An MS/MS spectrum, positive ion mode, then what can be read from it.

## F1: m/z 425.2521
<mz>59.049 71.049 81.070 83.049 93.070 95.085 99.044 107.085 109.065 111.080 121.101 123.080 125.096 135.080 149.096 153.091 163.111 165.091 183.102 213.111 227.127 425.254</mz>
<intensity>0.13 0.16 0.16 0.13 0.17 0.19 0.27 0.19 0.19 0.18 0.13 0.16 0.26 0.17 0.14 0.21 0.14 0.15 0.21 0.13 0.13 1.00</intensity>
<ion>"C3H7O+" "C4H7O+" "C6H9+" "C5H7O+" "C7H9+" "C7H11+" "C5H7O2+" "C8H11+" "C7H9O+" "C7H11O+" "" "C8H11O+" "" "C9H11O+" "C10H13O+" "C9H13O2+" "C11H15O+" "C10H13O2+" "C10H15O3+" "C11H17O4+" "C12H19O4+" "C23H37O7+ (precursor)"</ion>
-> Tentative composition C23H37O7+. This ion alone may not settle the call. Estimated probability 0.81. Retention 4.7 min.

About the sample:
Source given for the study: built environment
Instrument: Q Exactive
Study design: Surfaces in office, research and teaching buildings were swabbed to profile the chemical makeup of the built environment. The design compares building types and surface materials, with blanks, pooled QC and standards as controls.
Material: metal surface swab
Setting: office building
Extract: 50% ethanol
Method: C18 positive ESI Q Exactive Plus
Surface location: building_door_handle
Dataset: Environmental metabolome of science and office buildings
